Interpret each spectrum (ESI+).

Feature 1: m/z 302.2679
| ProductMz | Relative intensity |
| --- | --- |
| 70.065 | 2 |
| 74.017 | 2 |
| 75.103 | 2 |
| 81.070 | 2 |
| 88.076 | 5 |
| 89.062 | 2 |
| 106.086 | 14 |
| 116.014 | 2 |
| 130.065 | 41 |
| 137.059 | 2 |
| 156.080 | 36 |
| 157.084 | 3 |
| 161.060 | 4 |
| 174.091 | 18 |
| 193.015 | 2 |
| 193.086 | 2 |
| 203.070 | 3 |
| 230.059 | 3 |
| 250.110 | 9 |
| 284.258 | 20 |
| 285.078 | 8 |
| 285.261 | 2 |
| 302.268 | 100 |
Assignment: Best ion formula, uncertain: C17H36NO3+. RT 7.6 min.

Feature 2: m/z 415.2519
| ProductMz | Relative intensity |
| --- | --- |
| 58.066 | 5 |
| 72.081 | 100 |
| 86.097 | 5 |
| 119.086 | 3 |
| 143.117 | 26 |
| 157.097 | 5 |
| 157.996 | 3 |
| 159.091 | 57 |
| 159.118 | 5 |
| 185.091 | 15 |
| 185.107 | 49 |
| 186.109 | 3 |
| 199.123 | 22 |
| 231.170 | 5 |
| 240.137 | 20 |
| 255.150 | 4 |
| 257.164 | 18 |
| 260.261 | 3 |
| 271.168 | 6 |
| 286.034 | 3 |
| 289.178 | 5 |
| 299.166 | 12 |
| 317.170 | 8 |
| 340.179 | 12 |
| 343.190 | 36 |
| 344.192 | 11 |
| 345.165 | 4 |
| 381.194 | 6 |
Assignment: Low-mass fragments fit 159.091 C10H11N2+, 72.081 C4H10N+, 58.066 C3H8N+. Formula: undetermined. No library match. RT 7.7 min.

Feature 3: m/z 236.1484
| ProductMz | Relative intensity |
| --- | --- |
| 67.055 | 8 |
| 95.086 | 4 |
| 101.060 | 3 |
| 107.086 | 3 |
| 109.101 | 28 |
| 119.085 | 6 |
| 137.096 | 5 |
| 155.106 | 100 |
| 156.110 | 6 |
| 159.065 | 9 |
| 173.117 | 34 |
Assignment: Tentatively 2-Hydroxydecanedioic acid, O=C(O)CCCCCCCC(O)C(=O)O (C10H18O5, [M+NH4]+). Estimated probability 0.51. RT 7.8 min.
Peak assignments: m/z 67.055 C5H7+; m/z 95.086 C7H11+; m/z 109.101 C8H13+; m/z 119.085 C9H11+; m/z 137.096 C9H13O+ (loss of CH9NO4); m/z 155.106 C9H15O2+ (loss of CH7NO3); m/z 159.065 C7H11O4+ (loss of C3H11NO); m/z 173.117 C9H17O3+ (loss of CH5NO2)
Ranked candidates for C10H18O5 [M+NH4]+: 51% 2-Hydroxydecanedioic acid, O=C(O)CCCCCCCC(O)C(=O)O; 49% other

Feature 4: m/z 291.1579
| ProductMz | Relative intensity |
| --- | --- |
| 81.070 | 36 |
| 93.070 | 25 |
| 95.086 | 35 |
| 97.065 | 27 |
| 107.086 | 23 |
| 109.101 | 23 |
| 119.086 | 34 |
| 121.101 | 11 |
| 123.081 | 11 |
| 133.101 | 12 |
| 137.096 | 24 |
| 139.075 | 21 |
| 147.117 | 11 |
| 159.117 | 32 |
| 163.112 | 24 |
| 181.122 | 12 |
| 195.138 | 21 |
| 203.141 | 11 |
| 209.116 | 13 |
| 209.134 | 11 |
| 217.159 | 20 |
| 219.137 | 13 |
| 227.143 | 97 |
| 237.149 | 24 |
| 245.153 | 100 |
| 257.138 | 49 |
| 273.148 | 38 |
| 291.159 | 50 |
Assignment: C17H23O4+; most likely C17H22O4 as [M+H]+. No structure assigned. Estimated probability 0.87. RT 7.9 min.
Peak assignments: m/z 81.070 C6H9+; m/z 93.070 C7H9+; m/z 95.086 C7H11+; m/z 97.065 C6H9O+; m/z 107.086 C8H11+; m/z 109.101 C8H13+; m/z 119.086 C9H11+; m/z 121.101 C9H13+; m/z 123.081 C8H11O+; m/z 133.101 C10H13+; m/z 137.096 C9H13O+; m/z 139.075 C8H11O2+; m/z 147.117 C11H15+; m/z 159.117 C12H15+; m/z 163.112 C11H15O+; m/z 181.122 C11H17O2+; m/z 195.138 C12H19O2+ (loss of C5H4O2); m/z 209.116 C12H17O3+ (loss of C5H6O); m/z 217.159 C15H21O+ (loss of C2H2O3); m/z 219.137 C14H19O2+ (loss of C3H4O2); m/z 227.143 C16H19O+ (loss of CH2O2 + H2O); m/z 237.149 C14H21O3+ (loss of C3H2O); m/z 245.153 C16H21O2+ (loss of CH2O2); m/z 273.148 C17H21O3+ (loss of H2O); m/z 291.159 C17H23O4+ (precursor)

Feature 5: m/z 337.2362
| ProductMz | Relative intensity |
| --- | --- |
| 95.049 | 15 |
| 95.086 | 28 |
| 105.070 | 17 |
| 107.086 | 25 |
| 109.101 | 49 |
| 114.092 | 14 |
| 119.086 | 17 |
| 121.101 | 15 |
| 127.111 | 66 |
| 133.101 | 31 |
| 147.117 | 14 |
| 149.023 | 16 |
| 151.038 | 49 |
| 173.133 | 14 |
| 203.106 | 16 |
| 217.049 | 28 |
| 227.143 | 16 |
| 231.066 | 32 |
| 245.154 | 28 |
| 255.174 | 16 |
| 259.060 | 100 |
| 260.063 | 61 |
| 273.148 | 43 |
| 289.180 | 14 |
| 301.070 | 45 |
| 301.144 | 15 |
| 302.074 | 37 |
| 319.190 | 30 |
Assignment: Composition C20H33O4+; not identified further. RT 8.0 min.

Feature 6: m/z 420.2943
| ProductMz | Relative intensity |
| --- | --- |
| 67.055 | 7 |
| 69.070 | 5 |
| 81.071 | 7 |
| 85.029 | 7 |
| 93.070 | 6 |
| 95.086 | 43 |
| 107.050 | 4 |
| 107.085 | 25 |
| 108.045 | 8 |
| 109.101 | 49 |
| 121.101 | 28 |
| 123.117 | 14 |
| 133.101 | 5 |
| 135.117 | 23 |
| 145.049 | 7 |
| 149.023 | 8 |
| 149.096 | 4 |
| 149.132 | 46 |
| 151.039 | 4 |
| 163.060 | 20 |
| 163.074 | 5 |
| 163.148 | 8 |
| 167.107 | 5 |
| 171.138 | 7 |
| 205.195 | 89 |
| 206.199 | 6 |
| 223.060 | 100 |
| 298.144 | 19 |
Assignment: C21H42NO7+; most likely C21H38O7 as [M+NH4]+. No structure assigned. Estimated probability 0.91. RT 8.1 min.
Peak assignments: m/z 67.055 C5H7+; m/z 69.070 C5H9+; m/z 81.071 C6H9+; m/z 85.029 C4H5O2+; m/z 93.070 C7H9+; m/z 95.086 C7H11+; m/z 107.085 C8H11+; m/z 109.101 C8H13+; m/z 121.101 C9H13+; m/z 123.117 C9H15+; m/z 133.101 C10H13+; m/z 135.117 C10H15+; m/z 145.049 C6H9O4+; m/z 149.023 C8H5O3+; m/z 149.132 C11H17+; m/z 163.060 C6H11O5+; m/z 163.074 C10H11O2+; m/z 163.148 C12H19+; m/z 167.107 C10H15O2+; m/z 171.138 C10H19O2+; m/z 205.195 C15H25+

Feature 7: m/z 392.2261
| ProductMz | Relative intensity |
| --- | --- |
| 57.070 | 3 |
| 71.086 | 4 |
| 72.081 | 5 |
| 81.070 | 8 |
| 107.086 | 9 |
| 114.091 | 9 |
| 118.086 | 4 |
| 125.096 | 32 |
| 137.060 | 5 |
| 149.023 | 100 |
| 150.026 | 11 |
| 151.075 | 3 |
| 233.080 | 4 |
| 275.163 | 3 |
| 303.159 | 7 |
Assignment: Best ion formula, uncertain: C18H34NO8+. Estimated probability 0.59. RT 8.1 min.
Peak assignments: m/z 71.086 C5H11+; m/z 72.081 C4H10N+; m/z 81.070 C6H9+; m/z 107.086 C8H11+; m/z 114.091 C6H12NO+; m/z 125.096 C8H13O+; m/z 137.060 C8H9O2+; m/z 149.023 C8H5O3+; m/z 303.159 C18H23O4+ (loss of H11NO4)

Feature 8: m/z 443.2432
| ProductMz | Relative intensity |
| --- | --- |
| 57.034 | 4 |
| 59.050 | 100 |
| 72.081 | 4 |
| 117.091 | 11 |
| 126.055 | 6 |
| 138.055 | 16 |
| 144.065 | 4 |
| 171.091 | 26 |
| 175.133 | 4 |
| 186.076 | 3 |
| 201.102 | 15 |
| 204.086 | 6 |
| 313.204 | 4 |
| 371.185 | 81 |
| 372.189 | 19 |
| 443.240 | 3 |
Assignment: Low-mass fragments fit 171.091 C11H11N2+, 138.055 C7H8NO2+, 126.055 C6H8NO2+, 117.091 C6H13O2+, 59.050 C3H7O+. Formula: undetermined. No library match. RT 8.1 min.

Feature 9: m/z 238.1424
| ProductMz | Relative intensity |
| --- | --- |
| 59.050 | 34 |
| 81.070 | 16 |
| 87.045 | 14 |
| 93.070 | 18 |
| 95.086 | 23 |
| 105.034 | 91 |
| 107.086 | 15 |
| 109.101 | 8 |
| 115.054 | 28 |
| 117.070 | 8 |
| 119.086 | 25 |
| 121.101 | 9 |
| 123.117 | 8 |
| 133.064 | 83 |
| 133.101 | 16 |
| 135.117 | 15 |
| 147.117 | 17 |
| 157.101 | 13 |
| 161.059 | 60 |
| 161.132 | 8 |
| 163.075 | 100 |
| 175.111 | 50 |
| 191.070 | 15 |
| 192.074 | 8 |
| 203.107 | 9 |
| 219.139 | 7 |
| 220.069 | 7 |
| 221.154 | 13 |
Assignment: C13H20NO3+; most likely C13H16O3 as [M+NH4]+. No structure assigned. Estimated probability 0.76. RT 8.2 min.
Peak assignments: m/z 59.050 C3H7O+; m/z 81.070 C6H9+; m/z 87.045 C4H7O2+; m/z 93.070 C7H9+; m/z 95.086 C7H11+; m/z 105.034 C7H5O+; m/z 107.086 C8H11+; m/z 109.101 C8H13+; m/z 115.054 C9H7+; m/z 117.070 C9H9+; m/z 119.086 C9H11+; m/z 121.101 C9H13+; m/z 123.117 C9H15+; m/z 133.064 C9H9O+; m/z 133.101 C10H13+; m/z 135.117 C10H15+; m/z 147.117 C11H15+ (loss of C2H5NO3); m/z 157.101 C12H13+ (loss of CH7NO3); m/z 161.059 C10H9O2+ (loss of C3H11NO); m/z 161.132 C12H17+ (loss of CH3NO3); m/z 163.075 C10H11O2+ (loss of C3H9NO); m/z 175.111 C12H15O+ (loss of CH5NO2); m/z 203.107 C13H15O2+ (loss of H2O + NH3)

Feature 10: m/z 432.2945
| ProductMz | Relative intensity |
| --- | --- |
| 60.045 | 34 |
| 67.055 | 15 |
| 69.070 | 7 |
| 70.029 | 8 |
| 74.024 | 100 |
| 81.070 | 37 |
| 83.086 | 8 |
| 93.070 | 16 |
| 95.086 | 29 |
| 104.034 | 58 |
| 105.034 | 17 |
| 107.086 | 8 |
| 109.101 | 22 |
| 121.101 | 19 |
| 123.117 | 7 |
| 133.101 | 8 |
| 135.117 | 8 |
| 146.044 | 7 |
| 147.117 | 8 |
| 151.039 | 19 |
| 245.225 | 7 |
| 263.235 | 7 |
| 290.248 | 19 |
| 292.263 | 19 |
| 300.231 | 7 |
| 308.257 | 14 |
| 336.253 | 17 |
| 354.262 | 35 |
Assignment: Likely 4-acetyloxy-2-amino-3,5,14-trihydroxyicos-6-enoic acid, CCCCCCC(O)CCCCCCC=CC(O)C(OC(C)=O)C(O)C(N)C(=O)O or a close isomer (C22H41NO7, [M+H]+). Estimated probability 0.76. RT 8.2 min.
Peak assignments: m/z 60.045 C2H6NO+; m/z 67.055 C5H7+; m/z 69.070 C5H9+; m/z 70.029 C3H4NO+; m/z 74.024 C2H4NO2+; m/z 81.070 C6H9+; m/z 83.086 C6H11+; m/z 93.070 C7H9+; m/z 95.086 C7H11+; m/z 104.034 C3H6NO3+; m/z 105.034 C7H5O+; m/z 107.086 C8H11+; m/z 109.101 C8H13+; m/z 121.101 C9H13+; m/z 123.117 C9H15+; m/z 133.101 C10H13+; m/z 135.117 C10H15+; m/z 146.044 C5H8NO4+; m/z 147.117 C11H15+; m/z 151.039 C8H7O3+; m/z 290.248 C19H32NO+; m/z 292.263 C19H34NO+; m/z 300.231 C20H30NO+; m/z 308.257 C19H34NO2+; m/z 336.253 C20H34NO3+ (loss of C2H8O4); m/z 354.262 C20H36NO4+ (loss of C2H6O3)
Ranked candidates for C22H41NO7 [M+H]+: 21% Sphingofungin C, CCCCCCC(O)CCCCCCC=CC(OC(C)=O)C(O)C(O)C(N)C(=O)O; 4% 4-acetyloxy-2-amino-3,5,14-trihydroxyicos-6-enoic acid, CCCCCCC(O)CCCCCCC=CC(O)C(OC(C)=O)C(O)C(N)C(=O)O; 75% other

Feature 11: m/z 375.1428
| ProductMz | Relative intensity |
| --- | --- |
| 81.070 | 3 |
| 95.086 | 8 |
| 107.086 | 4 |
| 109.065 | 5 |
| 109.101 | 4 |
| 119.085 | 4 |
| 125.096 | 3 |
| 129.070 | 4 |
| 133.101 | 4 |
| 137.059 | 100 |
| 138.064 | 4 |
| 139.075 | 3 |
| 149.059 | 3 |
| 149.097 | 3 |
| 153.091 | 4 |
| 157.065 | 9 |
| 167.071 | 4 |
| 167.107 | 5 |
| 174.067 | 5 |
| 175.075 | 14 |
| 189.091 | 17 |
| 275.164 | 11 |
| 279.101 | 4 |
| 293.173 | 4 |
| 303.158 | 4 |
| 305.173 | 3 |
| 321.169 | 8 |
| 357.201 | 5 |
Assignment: Tentatively Nortrachelogenin, COc1cc(CC2COC(=O)C2(O)Cc2ccc(O)c(OC)c2)ccc1O (C20H22O7, [M+H]+). Estimated probability 0.65. RT 8.3 min.
Peak assignments: m/z 95.086 C7H11+; m/z 107.086 C8H11+; m/z 109.065 C7H9O+; m/z 109.101 C8H13+; m/z 133.101 C10H13+; m/z 137.059 C8H9O2+; m/z 157.065 C11H9O+; m/z 167.107 C10H15O2+; m/z 175.075 C11H11O2+; m/z 189.091 C12H13O2+; m/z 275.164 C17H23O3+ (loss of C3O4); m/z 303.158 C18H23O4+ (loss of C2O3)
Ranked candidates for C20H22O7 [M+H]+: 65% Nortrachelogenin, COc1cc(CC2COC(=O)C2(O)Cc2ccc(O)c(OC)c2)ccc1O; 6% Hydroxymatairesinol, COc1cc(CC2C(=O)OCC2C(O)c2ccc(O)c(OC)c2)ccc1O; 29% other

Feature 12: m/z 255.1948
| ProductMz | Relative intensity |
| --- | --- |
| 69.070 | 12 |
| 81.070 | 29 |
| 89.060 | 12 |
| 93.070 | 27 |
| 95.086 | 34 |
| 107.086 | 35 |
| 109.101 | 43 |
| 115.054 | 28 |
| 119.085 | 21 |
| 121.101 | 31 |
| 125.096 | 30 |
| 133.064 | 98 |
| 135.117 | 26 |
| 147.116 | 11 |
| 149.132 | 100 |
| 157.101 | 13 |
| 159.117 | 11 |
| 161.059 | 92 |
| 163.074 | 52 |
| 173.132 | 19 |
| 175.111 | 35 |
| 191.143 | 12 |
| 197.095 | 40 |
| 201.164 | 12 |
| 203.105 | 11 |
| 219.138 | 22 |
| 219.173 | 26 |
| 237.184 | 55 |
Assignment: C15H27O3+; most likely C15H26O3 as [M+H]+. No structure assigned. Estimated probability 0.89. RT 8.3 min.
Peak assignments: m/z 69.070 C5H9+; m/z 81.070 C6H9+; m/z 93.070 C7H9+; m/z 95.086 C7H11+; m/z 107.086 C8H11+; m/z 109.101 C8H13+; m/z 115.054 C9H7+; m/z 119.085 C9H11+; m/z 121.101 C9H13+; m/z 125.096 C8H13O+; m/z 133.064 C9H9O+; m/z 135.117 C10H15+; m/z 149.132 C11H17+; m/z 157.101 C12H13+ (loss of C3H14O3); m/z 159.117 C12H15+ (loss of C3H12O3); m/z 173.132 C13H17+ (loss of C2H10O3); m/z 175.111 C12H15O+ (loss of C3H12O2); m/z 191.143 C13H19O+ (loss of C2H8O2); m/z 201.164 C15H21+ (loss of 3 H2O); m/z 219.173 C15H23O+ (loss of 2 H2O); m/z 237.184 C15H25O2+ (loss of H2O)

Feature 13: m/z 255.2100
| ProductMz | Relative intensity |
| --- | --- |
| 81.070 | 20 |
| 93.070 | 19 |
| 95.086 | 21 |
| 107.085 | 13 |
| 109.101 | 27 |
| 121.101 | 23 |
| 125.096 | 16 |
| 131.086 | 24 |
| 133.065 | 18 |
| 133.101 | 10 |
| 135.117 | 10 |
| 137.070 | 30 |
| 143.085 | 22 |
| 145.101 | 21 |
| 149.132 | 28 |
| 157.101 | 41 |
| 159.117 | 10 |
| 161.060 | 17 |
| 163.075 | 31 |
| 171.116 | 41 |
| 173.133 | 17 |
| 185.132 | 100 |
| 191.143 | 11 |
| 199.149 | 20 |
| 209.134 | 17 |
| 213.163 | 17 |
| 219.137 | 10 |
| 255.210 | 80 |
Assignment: Best ion formula, uncertain: C19H27+. Estimated probability 0.59. RT 8.4 min.
Peak assignments: m/z 81.070 C6H9+; m/z 93.070 C7H9+; m/z 95.086 C7H11+; m/z 107.085 C8H11+; m/z 109.101 C8H13+; m/z 121.101 C9H13+; m/z 131.086 C10H11+; m/z 133.101 C10H13+; m/z 135.117 C10H15+; m/z 143.085 C11H11+; m/z 145.101 C11H13+; m/z 149.132 C11H17+; m/z 157.101 C12H13+ (loss of C7H14); m/z 159.117 C12H15+ (loss of C7H12); m/z 171.116 C13H15+ (loss of C6H12); m/z 173.133 C13H17+ (loss of C6H10); m/z 185.132 C14H17+ (loss of C5H10); m/z 199.149 C15H19+ (loss of C4H8); m/z 213.163 C16H21+ (loss of C3H6); m/z 255.210 C19H27+ (precursor)

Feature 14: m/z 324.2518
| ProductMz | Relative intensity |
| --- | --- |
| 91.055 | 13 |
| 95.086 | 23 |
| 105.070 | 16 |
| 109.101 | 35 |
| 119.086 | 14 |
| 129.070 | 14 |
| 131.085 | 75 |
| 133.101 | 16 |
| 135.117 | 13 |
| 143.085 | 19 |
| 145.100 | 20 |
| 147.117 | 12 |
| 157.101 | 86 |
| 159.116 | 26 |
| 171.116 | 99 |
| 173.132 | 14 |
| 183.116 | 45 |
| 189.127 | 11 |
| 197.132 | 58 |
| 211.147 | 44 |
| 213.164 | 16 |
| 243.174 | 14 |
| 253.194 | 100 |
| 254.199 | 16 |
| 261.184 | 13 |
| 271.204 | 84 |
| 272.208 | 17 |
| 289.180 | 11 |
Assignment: Tentatively CC12CC(O)C3C(CCC4CC(O)CCC43C)C1CCC2=O or a related isomer (C19H30O3, [M+NH4]+). Estimated probability 0.51. RT 8.6 min.
Peak assignments: m/z 91.055 C7H7+; m/z 95.086 C7H11+; m/z 105.070 C8H9+; m/z 109.101 C8H13+; m/z 119.086 C9H11+; m/z 129.070 C10H9+; m/z 131.085 C10H11+; m/z 133.101 C10H13+; m/z 135.117 C10H15+; m/z 143.085 C11H11+; m/z 145.100 C11H13+; m/z 147.117 C11H15+; m/z 157.101 C12H13+; m/z 159.116 C12H15+; m/z 171.116 C13H15+; m/z 173.132 C13H17+; m/z 211.147 C16H19+; m/z 213.164 C16H21+; m/z 243.174 C17H23O+ (loss of C2H11NO2); m/z 253.194 C19H25+ (loss of H9NO3); m/z 261.184 C17H25O2+ (loss of C2H9NO); m/z 271.204 C19H27O+ (loss of 2 H2O + NH3)
Ranked candidates for C19H30O3 [M+NH4]+: 40% CC12CC(O)C3C(CCC4CC(O)CCC43C)C1CCC2=O; 13% 3beta,7alpha-dihydroxy-5alpha-androstan-17-one, CC12CCC3C(C(O)CC4CC(O)CCC43C)C1CCC2=O; 5% CC12CCC3C(CC(O)C4CC(O)CCC43C)C1CCC2=O; 5% CC12CCCC1C1CC(O)C3CC(=O)CCC3(C)C1C(O)C2; 5% CC12CCCC1C1C(=O)CC3CC(O)CCC3(C)C1C(O)C2; 32% other

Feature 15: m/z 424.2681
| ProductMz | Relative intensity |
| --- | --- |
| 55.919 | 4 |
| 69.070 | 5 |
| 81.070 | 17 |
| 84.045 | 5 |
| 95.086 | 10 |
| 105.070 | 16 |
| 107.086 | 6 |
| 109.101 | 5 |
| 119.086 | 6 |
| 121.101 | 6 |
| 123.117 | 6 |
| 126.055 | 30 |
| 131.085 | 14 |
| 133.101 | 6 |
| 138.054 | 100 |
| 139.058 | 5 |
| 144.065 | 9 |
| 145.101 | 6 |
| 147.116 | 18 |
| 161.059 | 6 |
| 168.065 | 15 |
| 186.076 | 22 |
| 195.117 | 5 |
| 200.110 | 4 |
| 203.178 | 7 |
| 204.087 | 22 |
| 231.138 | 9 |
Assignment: Candidate ion formulas, none certain: C23H38NO6+ 0.87. If C23H38NO6+: peaks explained: 231.138 C15H19O2+, 204.087 C8H14NO5+, 203.178 C15H23+, 195.117 C15H15+, 186.076 C8H12NO4+, 168.065 C8H10NO3+, 147.116 C11H15+, 145.101 C11H13+, 133.101 C10H13+, 131.085 C10H11+, 123.117 C9H15+, 121.101 C9H13+, 119.086 C9H11+, 109.101 C8H13+, 107.086 C8H11+, 105.070 C8H9+, 95.086 C7H11+, 81.070 C6H9+, 69.070 C5H9+. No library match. RT 8.6 min.

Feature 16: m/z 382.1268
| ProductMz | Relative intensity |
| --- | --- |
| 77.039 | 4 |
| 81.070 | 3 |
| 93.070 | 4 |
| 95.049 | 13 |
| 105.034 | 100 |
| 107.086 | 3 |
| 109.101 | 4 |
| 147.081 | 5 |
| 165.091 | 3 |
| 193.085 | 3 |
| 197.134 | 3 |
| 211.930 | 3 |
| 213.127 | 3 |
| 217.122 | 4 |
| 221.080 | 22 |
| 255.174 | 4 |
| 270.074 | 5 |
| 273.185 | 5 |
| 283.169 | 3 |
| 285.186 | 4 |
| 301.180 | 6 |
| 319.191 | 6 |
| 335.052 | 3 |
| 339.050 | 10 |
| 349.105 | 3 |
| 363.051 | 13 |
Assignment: Best ion formula, uncertain: C21H20NO6+. Estimated probability 0.69. RT 8.8 min.
Peak assignments: m/z 95.049 C6H7O+; m/z 105.034 C7H5O+; m/z 147.081 C10H11O+; m/z 221.080 C12H13O4+

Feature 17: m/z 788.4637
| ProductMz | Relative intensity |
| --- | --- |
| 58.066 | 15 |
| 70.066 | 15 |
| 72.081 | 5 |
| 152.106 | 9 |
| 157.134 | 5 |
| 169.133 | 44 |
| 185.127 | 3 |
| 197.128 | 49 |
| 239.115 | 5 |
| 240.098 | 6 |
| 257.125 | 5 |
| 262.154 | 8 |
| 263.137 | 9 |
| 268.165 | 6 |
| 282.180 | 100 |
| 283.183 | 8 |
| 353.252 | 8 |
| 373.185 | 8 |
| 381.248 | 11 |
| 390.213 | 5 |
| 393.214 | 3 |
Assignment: Tentatively CCC(C)(NC(=O)C(C)(C)NC(=O)C(NC(=O)C1CCCN1)C(C)C)C(=O)NC(CCC(N)=O)C(=O)NC(CCC(N)=O)C(=O)NC(CO)Cc1ccccc1 or a related isomer (C38H61N9O9, [M+H]+). Likely class: Polypeptides. Estimated probability 0.52. RT 9.0 min.
Peak assignments: m/z 58.066 C3H8N+; m/z 70.066 C4H8N+; m/z 72.081 C4H10N+; m/z 152.106 C9H14NO+; m/z 157.134 C8H17N2O+; m/z 169.133 C9H17N2O+; m/z 197.128 C10H17N2O2+; m/z 240.098 C10H14N3O4+; m/z 262.154 C14H20N3O2+; m/z 263.137 C10H15N8O+; m/z 268.165 C13H22N3O3+; m/z 282.180 C14H24N3O3+
Ranked candidates for C38H61N9O9 [M+H]+: 34% CCC(C)(NC(=O)C(C)(C)NC(=O)C(NC(=O)C1CCCN1)C(C)C)C(=O)NC(CCC(N)=O)C(=O)NC(CCC(N)=O)C(=O)NC(CO)Cc1ccccc1; 3% CC(C)C(NC(=O)C1CCCN1)C(=O)NC(C)(C)C(=O)NC(C(=O)NC(CCC(N)=O)C(=O)NC(CCC(N)=O)C(=O)NC(CO)Cc1ccccc1)C(C)C (in silico); 63% other

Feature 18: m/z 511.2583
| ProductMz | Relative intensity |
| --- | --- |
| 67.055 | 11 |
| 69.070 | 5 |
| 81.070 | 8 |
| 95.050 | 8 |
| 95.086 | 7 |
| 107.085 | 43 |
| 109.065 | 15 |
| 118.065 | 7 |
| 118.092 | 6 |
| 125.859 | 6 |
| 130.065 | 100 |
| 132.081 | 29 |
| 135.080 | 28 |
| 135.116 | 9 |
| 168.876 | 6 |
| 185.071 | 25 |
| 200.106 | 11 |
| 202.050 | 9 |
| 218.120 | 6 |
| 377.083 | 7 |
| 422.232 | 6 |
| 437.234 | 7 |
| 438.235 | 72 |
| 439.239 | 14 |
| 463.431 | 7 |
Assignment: Low-mass fragments fit 135.080 C9H11O+, 132.081 C9H10N+, 130.065 C9H8N+, 118.065 C8H8N+, 109.065 C7H9O+, 107.085 C8H11+, 95.086 C7H11+, 95.050 C6H7O+, 81.070 C6H9+, 69.070 C5H9+, 67.055 C5H7+. Candidate ion formulas, none certain: C20H39N4O11+ 0.09. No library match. RT 9.0 min.

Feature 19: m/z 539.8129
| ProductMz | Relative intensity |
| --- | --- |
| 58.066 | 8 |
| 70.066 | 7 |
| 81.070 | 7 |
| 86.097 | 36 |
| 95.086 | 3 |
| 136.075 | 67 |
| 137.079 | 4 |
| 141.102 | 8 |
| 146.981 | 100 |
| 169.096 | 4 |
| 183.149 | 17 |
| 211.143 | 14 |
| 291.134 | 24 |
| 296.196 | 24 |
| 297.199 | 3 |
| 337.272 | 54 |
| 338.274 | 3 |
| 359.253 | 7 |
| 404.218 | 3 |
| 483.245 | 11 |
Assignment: Low-mass fragments fit 141.102 C7H13N2O+, 86.097 C5H12N+, 81.070 C6H9+, 70.066 C4H8N+, 58.066 C3H8N+. Formula: undetermined. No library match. RT 9.0 min.

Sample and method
Listed for the study as a whole: Bacteria, Fungi
Mass spectrometer: Q Exactive Plus
This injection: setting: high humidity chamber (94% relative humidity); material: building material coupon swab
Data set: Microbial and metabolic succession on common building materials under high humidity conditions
